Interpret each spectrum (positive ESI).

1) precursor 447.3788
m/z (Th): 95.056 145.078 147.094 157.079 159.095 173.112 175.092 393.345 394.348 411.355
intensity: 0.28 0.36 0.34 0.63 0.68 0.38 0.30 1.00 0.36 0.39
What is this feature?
Not annotated. It comes off at 7.1 min.

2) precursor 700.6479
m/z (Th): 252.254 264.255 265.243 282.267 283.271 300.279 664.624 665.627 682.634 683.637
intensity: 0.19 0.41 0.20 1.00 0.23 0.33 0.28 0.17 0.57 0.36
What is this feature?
Ion formula probably C42H86NO6+. This scan alone may not settle the call. Much of the strong signal is not assigned to this ion. It comes off at 7.2 min.

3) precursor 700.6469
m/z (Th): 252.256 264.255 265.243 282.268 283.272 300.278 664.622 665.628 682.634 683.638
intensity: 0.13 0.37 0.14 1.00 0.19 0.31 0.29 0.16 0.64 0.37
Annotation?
Ion formula probably C42H86NO6+. This scan alone may not settle the call. Much of the strong signal is not assigned to this ion. It comes off at 7.3 min.

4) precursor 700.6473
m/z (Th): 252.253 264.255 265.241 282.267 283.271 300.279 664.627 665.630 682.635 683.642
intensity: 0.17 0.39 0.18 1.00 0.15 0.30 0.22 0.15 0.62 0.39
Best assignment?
Ion formula probably C42H86NO6+. This scan alone may not settle the call. It comes off at 7.3 min.

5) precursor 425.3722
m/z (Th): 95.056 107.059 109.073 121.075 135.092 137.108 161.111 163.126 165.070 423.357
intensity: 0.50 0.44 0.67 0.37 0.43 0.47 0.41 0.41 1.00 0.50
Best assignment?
Small ions: 165.070 C13H9+, 135.092 C8H11N2+. It comes off at 7.3 min.

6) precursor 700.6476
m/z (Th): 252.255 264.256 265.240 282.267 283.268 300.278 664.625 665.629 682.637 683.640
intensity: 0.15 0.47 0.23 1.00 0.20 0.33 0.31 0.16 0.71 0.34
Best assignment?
Ion formula probably C42H86NO6+. This scan alone may not settle the call. Much of the strong signal is not assigned to this ion. It comes off at 7.3 min.

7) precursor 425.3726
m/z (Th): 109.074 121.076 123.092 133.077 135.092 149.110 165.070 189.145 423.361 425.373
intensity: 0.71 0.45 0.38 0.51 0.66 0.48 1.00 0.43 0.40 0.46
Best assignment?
Small ions: 123.092 C7H11N2+, 121.076 C7H9N2+. It comes off at 7.3 min.

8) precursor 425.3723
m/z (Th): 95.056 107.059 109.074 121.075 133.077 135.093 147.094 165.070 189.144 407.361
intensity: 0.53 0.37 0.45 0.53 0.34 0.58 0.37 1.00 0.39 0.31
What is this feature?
Losses from the precursor: H2O to 407.361. It comes off at 7.3 min.

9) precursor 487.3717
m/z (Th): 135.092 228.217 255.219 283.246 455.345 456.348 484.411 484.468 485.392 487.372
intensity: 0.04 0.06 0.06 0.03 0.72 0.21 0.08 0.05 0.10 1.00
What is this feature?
Losses from the precursor: CH4O to 455.345. Small ions: 135.092 C8H11N2+. It comes off at 7.3 min.

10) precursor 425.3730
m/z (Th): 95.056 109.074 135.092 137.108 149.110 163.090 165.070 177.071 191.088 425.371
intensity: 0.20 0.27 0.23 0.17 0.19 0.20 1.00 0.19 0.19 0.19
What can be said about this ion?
Small ions: 165.070 C13H9+, 135.092 C8H11N2+. It comes off at 7.4 min.

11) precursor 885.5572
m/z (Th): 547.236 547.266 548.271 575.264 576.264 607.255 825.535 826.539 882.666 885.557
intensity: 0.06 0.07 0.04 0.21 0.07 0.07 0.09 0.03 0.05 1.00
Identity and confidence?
C55H73N4O6+; most likely C55H72N4O6 as [M+H]+. No structure assigned. This scan alone may not settle the call. (p = 0.77). It comes off at 7.8 min.
Candidates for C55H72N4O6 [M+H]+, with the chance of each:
- C=CC1=C(C)C2=NC1=CC1=NC(=C(CC)C1=CO)C=c1[nH]c3c(c1C)C(=O)C(C(=O)OC)C=3C1=NC(=C2)C(C)C1CCC(=O)OCC=C(C)CCCC(C)CCCC(C)CCCC(C)C 0.30
- C=CC1=C(C)C2=NC1=CC1=NC(=CC3=NC4=C(C5=NC(=C2)C(C)C5CCC(=O)OCC=C(C)CCCC(C)CCCC(C)CCCC(C)C)C(O)(C(=O)OC)C(=O)C4=C3C)C(CC)=C1C 0.05
- C=CC1=C2C=C3N=C(C=c4[nH]c5c(c4C)C(=O)C(C(=O)OC)C=5C4=NC(=CC(=N2)C1=CO)C(C)C4CCC(=O)OCC=C(C)CCCC(C)CCCC(C)CCCC(C)C)C(CC)=C3C 0.03
- not listed 0.62
Peaks:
- 885.557 precursor
- 607.255 C35H35N4O6+
- 575.264 C35H35N4O4+
- 548.271 C40H36O2+•
- 547.266 C31H37N3O6+•
- 547.236 C35H33NO5+•

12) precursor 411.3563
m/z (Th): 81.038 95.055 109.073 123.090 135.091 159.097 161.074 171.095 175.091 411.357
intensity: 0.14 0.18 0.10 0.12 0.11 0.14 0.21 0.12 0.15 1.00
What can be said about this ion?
No annotation. It comes off at 7.8 min.

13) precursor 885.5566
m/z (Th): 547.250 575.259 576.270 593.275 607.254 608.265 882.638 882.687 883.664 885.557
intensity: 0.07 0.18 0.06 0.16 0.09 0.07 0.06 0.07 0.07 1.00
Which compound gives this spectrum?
Ion formula probably C55H73N4O6+. This scan alone may not settle the call. It comes off at 7.9 min.

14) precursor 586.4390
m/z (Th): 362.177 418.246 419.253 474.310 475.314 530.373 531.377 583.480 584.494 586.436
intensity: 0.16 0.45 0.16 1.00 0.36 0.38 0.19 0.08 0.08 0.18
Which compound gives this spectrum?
Ion formula probably C36H61NO3P+. This scan alone may not settle the call. It comes off at 7.9 min.

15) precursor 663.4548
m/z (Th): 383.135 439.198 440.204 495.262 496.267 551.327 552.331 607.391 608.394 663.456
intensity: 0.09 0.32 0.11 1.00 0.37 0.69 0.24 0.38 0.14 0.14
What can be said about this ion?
Composition C42H64O4P+; not identified further. This scan alone may not settle the call. It comes off at 8.3 min.

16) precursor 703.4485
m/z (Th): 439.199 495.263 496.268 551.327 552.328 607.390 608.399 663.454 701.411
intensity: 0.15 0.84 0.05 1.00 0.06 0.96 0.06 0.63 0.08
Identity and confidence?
Ion formula probably C42H65NaO5P+. (p = 0.87). It comes off at 8.5 min.
Peaks:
- 663.454 C42H64O4P+ (HNaO lost)
- 495.263 C28H41NaO4P+

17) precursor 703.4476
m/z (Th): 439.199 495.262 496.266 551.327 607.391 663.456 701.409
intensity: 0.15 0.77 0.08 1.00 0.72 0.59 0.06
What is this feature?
Ion formula probably C42H65NaO5P+. (p = 0.87). It comes off at 8.5 min.
Peaks:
- 663.456 C42H64O4P+ (HNaO lost)
- 495.262 C28H41NaO4P+

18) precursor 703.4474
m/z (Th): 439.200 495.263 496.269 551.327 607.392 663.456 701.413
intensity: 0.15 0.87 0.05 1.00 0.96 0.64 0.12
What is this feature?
Ion formula probably C42H65NaO5P+. (p = 0.87). It comes off at 8.5 min.
Peaks:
- 663.456 C42H64O4P+ (HNaO lost)
- 607.392 C38H56O4P+ (C4H9NaO lost)
- 495.263 C28H41NaO4P+
- 439.200 C24H33NaO4P+

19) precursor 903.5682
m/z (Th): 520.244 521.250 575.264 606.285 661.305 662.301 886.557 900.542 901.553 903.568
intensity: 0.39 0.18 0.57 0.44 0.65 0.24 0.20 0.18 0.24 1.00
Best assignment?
Ion formula probably C55H75N4O7+. This spectrum alone may not be enough to confirm it. (p = 0.51). It comes off at 8.6 min.
Peaks:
- 903.568 precursor
- 661.305 C41H43NO7+•
- 606.285 C38H40NO6+
- 575.264 C35H35N4O4+
- 520.244 C29H34N3O6+

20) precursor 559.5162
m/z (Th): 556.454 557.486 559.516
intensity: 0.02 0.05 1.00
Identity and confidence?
Likely inorganic or metal-containing ion. This scan alone may not settle the call. (p = 0.78). It comes off at 8.7 min.

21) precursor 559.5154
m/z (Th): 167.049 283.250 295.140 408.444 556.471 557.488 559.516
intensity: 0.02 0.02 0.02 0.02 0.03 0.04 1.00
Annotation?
Likely inorganic or metal-containing ion. This scan alone may not settle the call. (p = 0.78). It comes off at 8.7 min.

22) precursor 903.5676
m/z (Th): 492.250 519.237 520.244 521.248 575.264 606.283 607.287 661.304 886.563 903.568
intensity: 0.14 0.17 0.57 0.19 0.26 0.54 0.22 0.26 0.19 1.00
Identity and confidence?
Ion formula probably C55H75N4O7+. This scan alone may not settle the call. (p = 0.56). It comes off at 8.8 min.
Peaks:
- 903.568 precursor
- 886.563 C55H74N4O6+•
- 575.264 C35H35N4O4+
- 520.244 C29H34N3O6+
- 519.237 C31H35O7+
- 492.250 C28H34N3O5+

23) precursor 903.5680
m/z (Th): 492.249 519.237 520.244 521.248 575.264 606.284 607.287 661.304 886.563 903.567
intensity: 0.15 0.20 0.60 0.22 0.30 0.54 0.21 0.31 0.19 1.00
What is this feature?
Ion formula probably C55H75N4O7+. This spectrum alone may not be enough to confirm it. (p = 0.53). It comes off at 8.8 min.
Peaks:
- 903.567 precursor
- 886.563 C55H74N4O6+•
- 575.264 C35H35N4O4+
- 520.244 C29H34N3O6+
- 519.237 C31H35O7+
- 492.249 C28H34N3O5+

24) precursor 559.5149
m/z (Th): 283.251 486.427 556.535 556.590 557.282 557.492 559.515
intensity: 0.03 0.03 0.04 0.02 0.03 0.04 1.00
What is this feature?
Likely inorganic or metal-containing ion. This scan alone may not settle the call. (p = 0.78). It comes off at 8.8 min.

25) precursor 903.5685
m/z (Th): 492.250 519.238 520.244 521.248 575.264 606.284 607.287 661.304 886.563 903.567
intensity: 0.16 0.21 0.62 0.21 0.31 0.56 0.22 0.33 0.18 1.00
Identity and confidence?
C55H75N4O7+; most likely C55H74N4O7 as [M+H]+. No structure assigned. This scan alone may not settle the call. (p = 0.80). It comes off at 8.8 min.
Peaks:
- 903.567 precursor
- 886.563 C55H74N4O6+•
- 575.264 C35H35N4O4+
- 520.244 C29H34N3O6+
- 492.250 C28H34N3O5+

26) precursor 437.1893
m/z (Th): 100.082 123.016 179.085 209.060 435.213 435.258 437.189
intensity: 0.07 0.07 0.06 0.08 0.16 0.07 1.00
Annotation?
Ion formula probably C25H29N2O3S+. This scan alone may not settle the call. It comes off at 8.9 min.

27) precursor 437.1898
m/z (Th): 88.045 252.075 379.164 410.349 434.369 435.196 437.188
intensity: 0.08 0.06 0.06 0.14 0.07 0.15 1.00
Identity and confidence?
Ion formula probably C25H29N2O3S+. This scan alone may not settle the call. It comes off at 9.0 min.

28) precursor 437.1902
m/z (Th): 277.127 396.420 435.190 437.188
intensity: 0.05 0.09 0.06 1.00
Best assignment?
Ion formula probably C25H29N2O3S+. This scan alone may not settle the call. It comes off at 9.0 min.

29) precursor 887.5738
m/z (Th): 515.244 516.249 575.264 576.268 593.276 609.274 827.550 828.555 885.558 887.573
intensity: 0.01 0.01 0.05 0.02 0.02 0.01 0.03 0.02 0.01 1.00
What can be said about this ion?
Losses from the precursor: C2H4O2 to 827.550. It comes off at 9.0 min.

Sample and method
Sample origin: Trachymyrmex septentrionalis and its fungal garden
Acquired on: impact HD
Extract: dichloromethane:methanol 2:1
Material: fungus garden
Latitude and longitude as deposited: 34.61 N, 78.62 W
Data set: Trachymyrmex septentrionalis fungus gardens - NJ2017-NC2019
